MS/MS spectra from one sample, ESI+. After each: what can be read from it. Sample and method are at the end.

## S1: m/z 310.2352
310.2354: 100 "C16H33NNaO3+ (precursor)"
203.1067: 45
131.0856: 44 "C10H11+"
117.0911: 9 "C6H13O2+"
139.0752: 3 "C8H11O2+"
141.0694: 3
135.1016: 2 "C6H15O3+"
293.1736: 2
278.2102: 2
121.1016: 2
95.0855: 2
195.1376: 1
90.8765: 1
141.8548: 1
Which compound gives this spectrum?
C16H33NNaO3+; most likely C16H33NO3 as [M+Na]+. No structure assigned. This ion alone may not settle the call. Estimated probability 0.93. Observed at 9.9 min.

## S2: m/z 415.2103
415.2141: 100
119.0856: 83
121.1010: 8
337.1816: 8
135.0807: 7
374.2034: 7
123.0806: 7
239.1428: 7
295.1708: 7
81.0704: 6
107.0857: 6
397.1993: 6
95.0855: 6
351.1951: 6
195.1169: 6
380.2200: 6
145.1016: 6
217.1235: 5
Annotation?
Low-mass fragments fit 145.1016 C11H13+, 135.0807 C9H11O+, 123.0806 C8H11O+, 121.1010 C9H13+, 119.0856 C9H11+, 107.0857 C8H11+, 95.0855 C7H11+, 81.0704 C6H9+. Observed at 9.9 min.

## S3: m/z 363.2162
363.2148: 100 "C21H31O5+ (precursor)"
90.9767: 40
327.1963: 15 "C21H27O3+ loss of 2 H2O"
313.1801: 14 "C20H25O3+ loss of CH6O2"
285.1843: 14 "C19H25O2+ loss of C2H6O3"
119.0857: 14 "C9H11+"
158.9640: 13
331.1893: 13
345.2068: 13 "C21H29O4+ loss of H2O"
157.1015: 12 "C12H13+"
225.1642: 12 "C17H21+"
135.0803: 11 "C9H11O+"
185.1329: 11 "C14H17+"
95.0855: 11 "C7H11+"
145.1019: 11 "C11H13+"
267.1747: 11 "C19H23O+ loss of C2H8O4"
229.1228: 10 "C15H17O2+"
243.1383: 9 "C16H19O2+"
What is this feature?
Ion formula C21H31O5+; adduct and structure open. Estimated probability 0.96. Observed at 9.9 min.

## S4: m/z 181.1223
181.1222: 100 "C11H17O2+ (precursor)"
116.9720: 54
121.1013: 47 "C9H13+ loss of C2H4O2"
135.1169: 47 "C10H15+ loss of CH2O2"
123.0805: 46 "C8H11O+ loss of C3H6O"
107.0856: 31 "C8H11+ loss of C3H6O2"
140.0682: 28
123.1168: 24 "C9H15+ loss of C2H2O2"
139.9880: 23
83.0857: 22 "C6H11+ loss of C5H6O2"
93.0699: 22 "C7H9+ loss of C4H8O2"
95.0854: 19 "C7H11+ loss of C4H6O2"
163.1120: 16 "C11H15O+ loss of H2O"
81.0700: 15 "C6H9+"
111.0809: 14 "C7H11O+ loss of C4H6O"
97.0647: 11 "C6H9O+ loss of C5H8O"
125.0597: 11 "C7H9O2+ loss of C4H8"
135.0807: 11 "C9H11O+ loss of C2H6O"
What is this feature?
C11H17O2+; most likely C11H16O2 as [M+H]+. No structure assigned. Estimated probability 0.74. Observed at 10.0 min.

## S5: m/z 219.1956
89.0598: 100
101.0962: 32 "C6H13O+"
107.0704: 22 "C4H11O3+"
83.0857: 13 "C6H11+"
145.1224: 9 "C8H17O2+ loss of C4H10O"
163.1330: 7 "C8H19O3+ loss of C4H8"
159.1171: 6
161.1326: 5
201.1640: 5
173.1328: 4
145.1022: 3
82.9451: 2
177.1275: 2
133.1012: 2
130.0862: 2
201.1274: 2
131.0858: 2
121.1013: 2
Identity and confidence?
[M+H]+ of C12H26O3; a weak lead is 1-[2-(2-butoxyethoxy)ethoxy]butane, CCCCOCCOCCOCCCC or something close to it. Likely class: Organooxygen compounds. Estimated probability 0.51. Observed at 10.0 min.

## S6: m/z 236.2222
89.0598: 100
101.0962: 43 "C6H13O+ (piece *CCOCCCC)"
145.1224: 33
219.1957: 32 "C12H27O3+ loss of NH3"
107.0703: 27 "C4H11O3+"
163.1332: 21 "C8H19O3+ (piece *OCCOCCOCCCC)"
83.0859: 11 "C6H11+"
219.1741: 2
Best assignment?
[M+NH4]+ of C12H26O3, probably 1-[2-(2-butoxyethoxy)ethoxy]butane, CCCCOCCOCCOCCCC. Likely class: Organooxygen compounds. Estimated probability 0.80. Observed at 10.0 min.
Chance of each structure for C12H26O3 [M+NH4]+: 1-[2-(2-butoxyethoxy)ethoxy]butane, CCCCOCCOCCOCCCC: 80%; other: 20%

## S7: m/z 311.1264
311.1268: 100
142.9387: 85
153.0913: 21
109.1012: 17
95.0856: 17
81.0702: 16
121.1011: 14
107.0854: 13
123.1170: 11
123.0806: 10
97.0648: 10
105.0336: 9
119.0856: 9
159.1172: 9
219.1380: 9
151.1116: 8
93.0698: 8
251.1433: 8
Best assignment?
Low-mass fragments fit 159.1172 C12H15+, 153.0913 C9H13O2+, 151.1116 C10H15O+, 123.1170 C9H15+, 123.0806 C8H11O+, 121.1011 C9H13+, 119.0856 C9H11+, 109.1012 C8H13+, 107.0854 C8H11+, 97.0648 C6H9O+, 95.0856 C7H11+, 93.0698 C7H9+, 81.0702 C6H9+. Observed at 10.0 min.

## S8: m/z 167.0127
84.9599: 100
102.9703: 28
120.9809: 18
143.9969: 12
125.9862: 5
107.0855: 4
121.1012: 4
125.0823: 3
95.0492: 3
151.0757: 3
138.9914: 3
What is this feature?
Reads as inorganic or metal-containing ion. Estimated probability 0.80. Observed at 10.0 min.

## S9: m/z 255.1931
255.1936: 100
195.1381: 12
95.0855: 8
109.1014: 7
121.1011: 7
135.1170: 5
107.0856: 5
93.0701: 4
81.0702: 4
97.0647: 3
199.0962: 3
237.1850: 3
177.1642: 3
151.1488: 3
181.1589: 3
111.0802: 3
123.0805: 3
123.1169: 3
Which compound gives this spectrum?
Ion formula C13H28NaO3+; adduct and structure open. This ion alone may not settle the call. Observed at 10.0 min.

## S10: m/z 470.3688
89.0598: 100 "C4H9O2+"
133.0860: 52 "C6H13O3+"
177.1124: 18 "C8H17O4+"
453.3434: 16 "C23H49O8+ loss of NH3"
85.1014: 14 "C6H13+"
327.2021: 12 "C14H31O8+"
95.0854: 8 "C7H11+"
123.0800: 8 "C8H11O+"
173.0969: 8 "C12H13O+"
215.2013: 7 "C13H27O2+"
421.2273: 7
429.2262: 7
135.0806: 6 "C9H11O+"
403.2122: 6
301.1817: 6
343.1947: 5
333.2871: 5
329.1773: 5
Best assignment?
Tentatively CCCCCCCCCOCCOCCOCCOCCOCCOCCOCCO (C23H48O8, [M+NH4]+). Likely class: Organooxygen compounds. Estimated probability 0.59. Observed at 10.0 min.
Chance of each structure for C23H48O8 [M+NH4]+: CCCCCCCCCOCCOCCOCCOCCOCCOCCOCCO: 59%; other: 41%

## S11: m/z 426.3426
89.0598: 100 "C4H9O2+"
133.0861: 55 "C6H13O3+"
409.3156: 24 "C21H45O7+ loss of NH3"
85.1014: 22 "C6H13+"
177.1127: 21 "C8H17O4+"
283.1758: 20 "C12H27O7+"
215.2014: 14 "C13H27O2+"
385.1973: 7
377.1965: 7
289.2168: 6
243.2100: 6
121.1012: 6 "C9H13+"
344.1349: 6
299.1650: 4
271.2058: 4
317.1760: 4
153.0918: 4 "C9H13O2+"
123.0804: 4 "C8H11O+"
What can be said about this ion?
Tentatively CCCCCCCCCOCCOCCOCCOCCOCCOCCO (C21H44O7, [M+NH4]+). Estimated probability 0.63. Observed at 10.1 min.
Chance of each structure for C21H44O7 [M+NH4]+: CCCCCCCCCOCCOCCOCCOCCOCCOCCO: 63%; other: 37%

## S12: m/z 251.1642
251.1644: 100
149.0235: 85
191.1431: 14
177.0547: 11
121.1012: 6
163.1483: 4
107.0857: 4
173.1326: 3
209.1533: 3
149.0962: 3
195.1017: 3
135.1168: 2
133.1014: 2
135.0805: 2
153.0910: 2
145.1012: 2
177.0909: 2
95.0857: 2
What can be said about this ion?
C15H23O3+; most likely C15H22O3 as [M+H]+. No structure assigned. Observed at 10.1 min.

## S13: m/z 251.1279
149.0234: 100 "C8H5O3+"
177.0547: 15 "C10H9O3+ loss of C4H10O"
233.1539: 2
191.1430: 2
Identity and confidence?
C14H19O4+; most likely C14H18O4 as [M+H]+. No structure assigned. Likely class: Benzene and substituted derivatives. Estimated probability 1.00. Observed at 10.1 min.
Chance of each structure for C14H18O4 [M+H]+: 2-O-butyl 1-O-ethyl benzene-1,2-dicarboxylate, CCCCOC(=O)c1ccccc1C(=O)OCC: 26%; other: 74%

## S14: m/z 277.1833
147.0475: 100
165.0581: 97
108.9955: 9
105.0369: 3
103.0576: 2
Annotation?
Tentative formulas, best first: C14H29O3S+, score 0.61. Top candidate: [M+H]+ of C14H28O3S. If C14H29O3S+: fragment formulas: 165.0581 C6H13O3S+, 147.0475 C6H11O2S+, 108.9955 C2H5O3S+. Observed at 10.1 min.

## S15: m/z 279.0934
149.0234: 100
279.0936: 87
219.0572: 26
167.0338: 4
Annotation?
Ion formula C18H16OP+; adduct and structure open. This scan alone may not settle the call. Much of the strong signal is not assigned to this ion. Observed at 10.1 min.

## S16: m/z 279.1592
149.0235: 100 "C8H5O3+"
219.0572: 26
167.0339: 6 "C8H7O4+"
219.1387: 4
219.1742: 4
223.1330: 3
191.1063: 2
Annotation?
Likely Dibutyl phthalate, CCCCOC(=O)c1ccccc1C(=O)OCCCC or a close isomer (C16H22O4, [M+H]+). Likely class: Benzene and substituted derivatives. Estimated probability 0.79. Observed at 10.2 min.
Chance of each structure for C16H22O4 [M+H]+: Dibutyl phthalate, CCCCOC(=O)c1ccccc1C(=O)OCCCC: 79%; Diisobutyl phthalate, CC(C)COC(=O)c1ccccc1C(=O)OCC(C)C: 6%; other: 15%

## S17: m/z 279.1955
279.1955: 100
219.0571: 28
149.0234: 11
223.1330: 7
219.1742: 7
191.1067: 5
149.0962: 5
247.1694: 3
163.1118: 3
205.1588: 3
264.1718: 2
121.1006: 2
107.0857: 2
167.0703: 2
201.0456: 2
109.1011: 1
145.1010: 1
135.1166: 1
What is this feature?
C17H27O3+; most likely C17H26O3 as [M+H]+. No structure assigned. Observed at 10.2 min.

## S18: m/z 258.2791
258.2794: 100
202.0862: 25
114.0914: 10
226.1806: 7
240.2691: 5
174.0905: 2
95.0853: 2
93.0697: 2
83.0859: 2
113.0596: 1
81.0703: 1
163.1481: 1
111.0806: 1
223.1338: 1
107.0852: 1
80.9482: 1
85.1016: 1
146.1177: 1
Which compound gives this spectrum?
Ion formula C16H36NO+; adduct and structure open. This scan alone may not settle the call. Observed at 10.2 min.

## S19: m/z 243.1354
229.1801: 100
95.0856: 95 "C7H11+"
109.1013: 71 "C8H13+"
243.1368: 67 "C14H20NaO2+ (precursor)"
83.0857: 41 "C6H11+"
81.0700: 41 "C6H9+"
175.1481: 34 "C13H19+ loss of CHNaO2"
165.1639: 32
123.1169: 15 "C9H15+"
135.1168: 15 "C10H15+"
119.0857: 14 "C9H11+"
93.0699: 13 "C7H9+"
99.0804: 11 "C6H11O+"
97.1011: 10 "C7H13+"
147.1168: 10 "C11H15+ loss of C3H5NaO2"
193.1593: 9
133.1017: 9 "C10H13+"
183.1745: 8
What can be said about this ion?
Ion formula C14H20NaO2+; adduct and structure open. This ion alone may not settle the call. Estimated probability 0.96. Observed at 10.2 min.

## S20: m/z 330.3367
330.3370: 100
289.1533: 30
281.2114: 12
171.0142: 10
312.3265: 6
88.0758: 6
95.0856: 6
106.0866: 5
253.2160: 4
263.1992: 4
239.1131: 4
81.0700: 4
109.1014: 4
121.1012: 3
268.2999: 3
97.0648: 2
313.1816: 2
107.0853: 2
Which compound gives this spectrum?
Tentative composition C20H44NO2+. Observed at 10.2 min.

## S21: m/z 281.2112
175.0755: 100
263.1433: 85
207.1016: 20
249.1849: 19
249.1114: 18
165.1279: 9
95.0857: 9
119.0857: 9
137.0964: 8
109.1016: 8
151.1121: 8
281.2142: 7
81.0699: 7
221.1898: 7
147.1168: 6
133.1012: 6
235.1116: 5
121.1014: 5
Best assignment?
Tentative composition C17H29O3+. Much of the strong signal is not assigned to this ion. Observed at 10.3 min.

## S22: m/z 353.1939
353.1936: 100 "C17H30NaO6+ (precursor)"
80.9479: 10
90.9768: 9
109.1015: 8 "C8H13+"
123.0805: 7 "C8H11O+"
121.1013: 6 "C9H13+"
119.0856: 5 "C9H11+"
107.0856: 5 "C8H11+"
95.0857: 4 "C7H11+"
158.9637: 4
135.0807: 3 "C9H11O+"
123.1169: 3 "C9H15+"
81.0700: 3 "C6H9+"
97.0646: 3 "C6H9O+"
133.1010: 3 "C10H13+"
159.1167: 3 "C12H15+"
173.0959: 3 "C12H13O+"
125.0959: 3 "C8H13O+"
Annotation?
C17H30NaO6+; most likely C17H30O6 as [M+Na]+. No structure assigned. This ion alone may not settle the call. Estimated probability 0.86. Observed at 10.3 min.

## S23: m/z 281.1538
175.0755: 100 "C11H11O2+"
263.1432: 89 "C19H19O+ loss of H2O"
281.1547: 52 "C19H21O2+ (precursor)"
249.1853: 36
221.1894: 11
121.1014: 9 "C9H13+"
109.1012: 9 "C8H13+"
203.1791: 9
119.0854: 9 "C9H11+"
207.1013: 9
225.1485: 8
95.0855: 8 "C7H11+"
123.0803: 8 "C8H11O+"
235.1118: 8 "C17H15O+ loss of C2H6O"
249.1125: 8
81.0700: 8 "C6H9+"
107.0855: 7 "C8H11+"
105.0697: 7 "C8H9+"
Which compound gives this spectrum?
C19H21O2+; most likely C19H20O2 as [M+H]+. No structure assigned. Estimated probability 0.83. Observed at 10.3 min.

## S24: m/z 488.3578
89.0597: 100
133.0858: 71
359.2065: 67 "C18H31O7+ (piece *c1ccc(OCCOCCOCCOCCOCCOCCO)cc1)"
121.0647: 60 "C8H9O+"
165.0910: 49 "C10H13O2+"
277.2162: 43
471.3316: 37 "C26H47O7+ loss of NH3"
233.1899: 30 "C16H25O+ (piece *CCOc1ccc(C(C)(C)CC(C)(C)C)cc1)"
177.1122: 19
209.1171: 18 "C12H17O3+"
147.0804: 17 "C10H11O+"
93.0698: 8 "C7H9+"
87.0441: 7 "C4H7O2+"
271.1541: 6 "C14H23O5+"
321.2421: 6
315.1815: 5
163.1114: 4
488.3598: 4 "C26H50NO7+ (precursor)"
Identity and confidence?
[M+NH4]+ of C26H46O7, probably CC(C)(C)CC(C)(C)c1ccc(OCCOCCOCCOCCOCCOCCO)cc1. Likely class: Benzene and substituted derivatives. Estimated probability 0.78. Observed at 10.4 min.
Chance of each structure for C26H46O7 [M+NH4]+: CC(C)(C)CC(C)(C)c1ccc(OCCOCCOCCOCCOCCOCCO)cc1: 78%; other: 22%

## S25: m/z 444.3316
315.1802: 100 "C16H27O6+ (piece *c1ccc(OCCOCCOCCOCCOCCO)cc1)"
89.0597: 67
121.0647: 66 "C8H9O+"
133.0858: 48
165.0910: 45 "C10H13O2+"
427.3055: 28 "C24H43O6+ loss of NH3"
209.1172: 17 "C12H17O3+"
277.2159: 17
233.1902: 16 "C16H25O+ (piece *CCOc1ccc(C(C)(C)CC(C)(C)C)cc1)"
147.0803: 9 "C10H11O+"
93.0699: 8 "C7H9+"
177.1125: 7
199.0730: 7
227.1281: 5 "C12H19O4+"
271.1537: 4
299.1621: 4
321.2422: 3
87.0443: 3
What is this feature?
[M+NH4]+ of C24H42O6, probably CC(C)(C)CC(C)(C)c1ccc(OCCOCCOCCOCCOCCO)cc1. Likely class: Benzene and substituted derivatives. Estimated probability 0.76. Observed at 10.4 min.
Chance of each structure for C24H42O6 [M+NH4]+: CC(C)(C)CC(C)(C)c1ccc(OCCOCCOCCOCCOCCO)cc1: 76%; other: 24%

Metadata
Source given for the study: environmental samples
Mass spectrometer: Q Exactive
Method: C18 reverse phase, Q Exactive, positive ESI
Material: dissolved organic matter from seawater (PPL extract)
Setting: Station M
Extract: solid phase extraction (PPL), methanol
Project: Lab ETNP 2017 and 2018
Keywords: DOM, marine metabolomes
